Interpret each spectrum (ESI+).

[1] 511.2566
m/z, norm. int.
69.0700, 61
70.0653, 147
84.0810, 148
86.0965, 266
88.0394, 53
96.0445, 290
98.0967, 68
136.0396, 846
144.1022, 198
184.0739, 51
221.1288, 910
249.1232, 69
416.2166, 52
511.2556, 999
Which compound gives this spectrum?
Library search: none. Ranked ion formulas (unconfirmed): C27H35N4O6+ 0.12. Small ions: 144.1022 C7H14NO2+, 98.0967 C6H12N+, 96.0445 C5H6NO+, 88.0394 C3H6NO2+, 86.0965 C5H12N+, 84.0810 C5H10N+, 70.0653 C4H8N+, 69.0700 C5H9+. Commonly read as 84.0810 (lysine or pipecolate immonium), 70.0653 (proline immonium), though other structures fit. Eluted at 4.5 min.

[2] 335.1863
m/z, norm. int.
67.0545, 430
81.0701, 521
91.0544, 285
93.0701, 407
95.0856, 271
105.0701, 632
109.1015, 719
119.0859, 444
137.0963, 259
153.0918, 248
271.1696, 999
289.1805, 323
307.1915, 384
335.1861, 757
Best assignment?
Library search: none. No formula scored well. Losses from the precursor: CO to 307.1915, CH2O2 to 289.1805, CH2O2 + H2O to 271.1696. Small ions: 153.0918 C9H13O2+, 137.0963 C9H13O+, 119.0859 C9H11+, 109.1015 C8H13+, 105.0701 C8H9+, 95.0856 C7H11+, 93.0701 C7H9+, 91.0544 C7H7+, 81.0701 C6H9+, 67.0545 C5H7+. Commonly read as 91.0544 (benzyl or tropylium), though other structures fit. Eluted at 4.5 min.

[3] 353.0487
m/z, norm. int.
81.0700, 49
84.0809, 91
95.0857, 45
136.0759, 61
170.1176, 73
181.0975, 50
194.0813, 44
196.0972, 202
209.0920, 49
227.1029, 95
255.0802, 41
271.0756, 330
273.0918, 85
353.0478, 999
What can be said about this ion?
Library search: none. Ranked ion formulas (unconfirmed): C11H17N2O7S2+ 0.23. Losses from the precursor: SO3 to 273.0918. Small ions: 136.0759 C8H10NO+, 95.0857 C7H11+, 84.0809 C5H10N+, 81.0700 C6H9+. Commonly read as 136.0759 (tyrosine immonium), 84.0809 (lysine or pipecolate immonium), though other structures fit. Eluted at 4.5 min.

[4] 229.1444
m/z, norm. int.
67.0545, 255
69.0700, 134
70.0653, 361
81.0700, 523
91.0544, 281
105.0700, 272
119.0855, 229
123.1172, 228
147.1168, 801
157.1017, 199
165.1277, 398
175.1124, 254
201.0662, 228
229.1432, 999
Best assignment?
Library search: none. No formula scored well. Losses from the precursor: 3 H2O to 175.1124, CH2O2 + H2O to 165.1277. Small ions: 165.1277 C11H17O+, 123.1172 C9H15+, 81.0700 C6H9+, 70.0653 C4H8N+, 69.0700 C5H9+, 67.0545 C5H7+. Commonly read as 70.0653 (proline immonium), though other structures fit. Eluted at 4.5 min.

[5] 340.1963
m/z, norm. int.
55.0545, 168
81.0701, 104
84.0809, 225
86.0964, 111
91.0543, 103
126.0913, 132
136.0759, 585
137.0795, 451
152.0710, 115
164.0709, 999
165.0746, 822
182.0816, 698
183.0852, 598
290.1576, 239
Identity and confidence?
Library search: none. No formula scored well. Small ions: 152.0710 C8H10NO2+, 136.0759 C8H10NO+, 126.0913 C7H12NO+, 91.0543 C7H7+, 86.0964 C5H12N+, 84.0809 C5H10N+, 81.0701 C6H9+, 55.0545 C4H7+. Commonly read as 136.0759 (tyrosine immonium), 84.0809 (lysine or pipecolate immonium), though other structures fit. Eluted at 4.6 min.

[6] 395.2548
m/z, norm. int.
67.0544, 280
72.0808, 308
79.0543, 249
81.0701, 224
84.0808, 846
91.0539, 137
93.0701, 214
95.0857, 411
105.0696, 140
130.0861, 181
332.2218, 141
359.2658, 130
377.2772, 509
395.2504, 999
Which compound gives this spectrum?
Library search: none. No formula scored well. Small ions: 105.0696 C8H9+, 95.0857 C7H11+, 93.0701 C7H9+, 91.0539 C7H7+, 84.0808 C5H10N+, 81.0701 C6H9+, 79.0543 C6H7+, 72.0808 C4H10N+, 67.0544 C5H7+. Commonly read as 91.0539 (benzyl or tropylium), 84.0808 (lysine or pipecolate immonium), though other structures fit. Eluted at 4.5 min.

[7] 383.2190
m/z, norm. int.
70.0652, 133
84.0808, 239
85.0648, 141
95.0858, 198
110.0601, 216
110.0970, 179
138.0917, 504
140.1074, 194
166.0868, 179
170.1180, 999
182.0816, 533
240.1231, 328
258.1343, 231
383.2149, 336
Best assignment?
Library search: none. Ranked ion formulas (unconfirmed): C19H31N2O6+ 0.88. Top candidate: [M+H]+ of C19H30N2O6. Under C19H31N2O6+: peaks explained: 258.1343 C12H20NO5+, 240.1231 C12H18NO4+, 182.0816 C9H12NO3+, 170.1180 C9H16NO2+, 166.0868 C9H12NO2+, 140.1074 C8H14NO+, 138.0917 C8H12NO+, 110.0970 C7H12N+, 110.0601 C6H8NO+, 95.0858 C7H11+, 85.0648 C5H9O+, 84.0808 C5H10N+, 70.0652 C4H8N+. Eluted at 4.5 min.

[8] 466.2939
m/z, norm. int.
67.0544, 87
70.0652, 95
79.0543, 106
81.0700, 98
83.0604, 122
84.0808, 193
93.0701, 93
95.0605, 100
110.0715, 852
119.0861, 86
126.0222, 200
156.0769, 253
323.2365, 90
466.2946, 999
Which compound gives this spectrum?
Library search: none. No formula scored well. Small ions: 156.0769 C6H10N3O2+, 119.0861 C9H11+, 110.0715 C5H8N3+, 95.0605 C5H7N2+, 93.0701 C7H9+, 84.0808 C5H10N+, 83.0604 C4H7N2+, 81.0700 C6H9+, 79.0543 C6H7+, 70.0652 C4H8N+, 67.0544 C5H7+. Commonly read as 110.0715 (histidine immonium), 84.0808 (lysine or pipecolate immonium), though other structures fit. Eluted at 4.5 min.

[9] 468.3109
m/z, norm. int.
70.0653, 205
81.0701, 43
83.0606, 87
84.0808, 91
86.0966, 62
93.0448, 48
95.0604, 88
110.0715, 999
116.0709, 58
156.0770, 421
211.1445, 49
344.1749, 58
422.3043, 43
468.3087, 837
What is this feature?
Ion formula probably C22H47NO7P+. This spectrum alone may not be enough to confirm it. Eluted at 4.6 min.

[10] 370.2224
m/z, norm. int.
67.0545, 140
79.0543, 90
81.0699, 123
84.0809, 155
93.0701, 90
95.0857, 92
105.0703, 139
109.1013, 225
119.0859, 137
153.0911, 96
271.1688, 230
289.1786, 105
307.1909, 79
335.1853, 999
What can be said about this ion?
Ion C19H32NO6+, likely [M+NH4]+ of C19H28O6; structure open. Confidence 0.71. Eluted at 4.5 min.
Assigned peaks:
m/z 67.0545 C5H7+
m/z 79.0543 C6H7+
m/z 81.0699 C6H9+
m/z 93.0701 C7H9+
m/z 95.0857 C7H11+
m/z 105.0703 C8H9+
m/z 109.1013 C8H13+
m/z 119.0859 C9H11+
m/z 153.0911 C9H13O2+
m/z 271.1688 C18H23O2+ loss of CH9NO4
m/z 307.1909 C18H27O4+ loss of CH5NO2
m/z 335.1853 C19H27O5+ loss of H2O + NH3

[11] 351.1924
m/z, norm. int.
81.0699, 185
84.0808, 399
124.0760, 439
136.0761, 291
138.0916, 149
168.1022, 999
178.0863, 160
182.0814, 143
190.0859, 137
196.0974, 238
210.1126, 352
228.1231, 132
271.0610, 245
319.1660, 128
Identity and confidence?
Ion formula probably C18H27N2O5+. A better scan would help confirm this. Confidence 0.78. Eluted at 4.5 min.
Assigned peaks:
m/z 81.0699 C6H9+
m/z 84.0808 C5H10N+
m/z 124.0760 C7H10NO+
m/z 136.0761 C8H10NO+
m/z 138.0916 C8H12NO+
m/z 168.1022 C9H14NO2+ loss of C9H13NO3
m/z 178.0863 C10H12NO2+ loss of C8H15NO3
m/z 182.0814 C9H12NO3+ loss of C9H15NO2
m/z 190.0859 C11H12NO2+ loss of C7H15NO3
m/z 196.0974 C10H14NO3+ loss of C8H13NO2
m/z 210.1126 C11H16NO3+ loss of C7H11NO2
m/z 228.1231 C11H18NO4+ loss of C7H9NO
m/z 319.1660 C17H23N2O4+ loss of CH4O

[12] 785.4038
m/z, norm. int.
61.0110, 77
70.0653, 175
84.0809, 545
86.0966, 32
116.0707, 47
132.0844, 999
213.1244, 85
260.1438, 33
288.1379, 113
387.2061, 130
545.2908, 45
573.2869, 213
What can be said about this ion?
Ion C38H57N8O8S+, likely [M+H]+ of C38H56N8O8S; structure open. Confidence 0.79. Eluted at 4.5 min.
Assigned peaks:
m/z 61.0110 C2H5S+
m/z 70.0653 C4H8N+
m/z 84.0809 C5H10N+
m/z 116.0707 C5H10NO2+
m/z 132.0844 C6H14NS+
Chance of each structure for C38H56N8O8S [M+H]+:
0.10 CSCCC(C(=O)NC(CCC(N)=O)C(=O)NC(C(=O)NC(Cc1c[nH]c2ccccc12)C(=O)N1CCCC1C(=O)N1CCCC1C(=O)O)C(C)C)N(C)C (in silico)
0.90 not listed

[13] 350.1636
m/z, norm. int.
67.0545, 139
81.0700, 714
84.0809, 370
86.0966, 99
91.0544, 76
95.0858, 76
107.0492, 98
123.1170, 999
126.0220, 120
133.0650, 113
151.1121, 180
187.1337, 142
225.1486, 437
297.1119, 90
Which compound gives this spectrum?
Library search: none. Ranked ion formulas (unconfirmed): C15H28NO6S+ 0.80. Top candidate: [M+H]+ of C15H27NO6S. Under C15H28NO6S+: peaks explained: 225.1486 C13H21O3+, 187.1337 C10H19O3+, 151.1121 C10H15O+, 133.0650 C9H9O+, 126.0220 C2H8NO3S+, 123.1170 C9H15+, 107.0492 C7H7O+, 95.0858 C7H11+, 91.0544 C7H7+, 86.0966 C5H12N+, 84.0809 C5H10N+, 81.0700 C6H9+, 67.0545 C5H7+. Eluted at 4.5 min.

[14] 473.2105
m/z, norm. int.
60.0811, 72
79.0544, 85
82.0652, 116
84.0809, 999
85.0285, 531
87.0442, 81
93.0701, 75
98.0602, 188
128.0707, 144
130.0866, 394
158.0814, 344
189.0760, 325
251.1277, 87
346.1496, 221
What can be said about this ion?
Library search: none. Ranked ion formulas (unconfirmed): C25H33N2O5S+ 0.09. Small ions: 158.0814 C7H12NO3+, 130.0866 C6H12NO2+, 128.0707 C6H10NO2+, 98.0602 C5H8NO+, 93.0701 C7H9+, 87.0442 C4H7O2+, 85.0285 C4H5O2+, 84.0809 C5H10N+, 82.0652 C5H8N+, 79.0544 C6H7+, 60.0811 C3H10N+. Commonly read as 85.0285 (the acylcarnitine marker), 84.0809 (lysine or pipecolate immonium), though other structures fit. Eluted at 4.5 min.

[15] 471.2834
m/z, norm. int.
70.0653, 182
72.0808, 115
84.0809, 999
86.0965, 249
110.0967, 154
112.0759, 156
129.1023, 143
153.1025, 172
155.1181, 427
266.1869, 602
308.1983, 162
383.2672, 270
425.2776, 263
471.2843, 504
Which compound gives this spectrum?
Ion C22H39N4O7+, likely [M+H]+ of C22H38N4O7; structure open. A better scan would help confirm this. Confidence 0.75. Eluted at 4.4 min.
Assigned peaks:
m/z 70.0653 C4H8N+
m/z 72.0808 C4H10N+
m/z 84.0809 C5H10N+
m/z 86.0965 C5H12N+
m/z 110.0967 C7H12N+
m/z 112.0759 C6H10NO+
m/z 129.1023 C6H13N2O+
m/z 153.1025 C8H13N2O+
m/z 155.1181 C8H15N2O+
m/z 266.1869 C14H24N3O2+
m/z 308.1983 C16H26N3O3+ loss of C6H13NO4
m/z 425.2776 C21H37N4O5+ loss of CH2O2
m/z 471.2843 precursor

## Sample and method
Species: Mus musculus
MS platform: Q Exactive
Method: Q Exactive
Material: feces
Strain: C57BL/6J
Title: Hyperglycemic Gut Antibiotic Resilience
Repository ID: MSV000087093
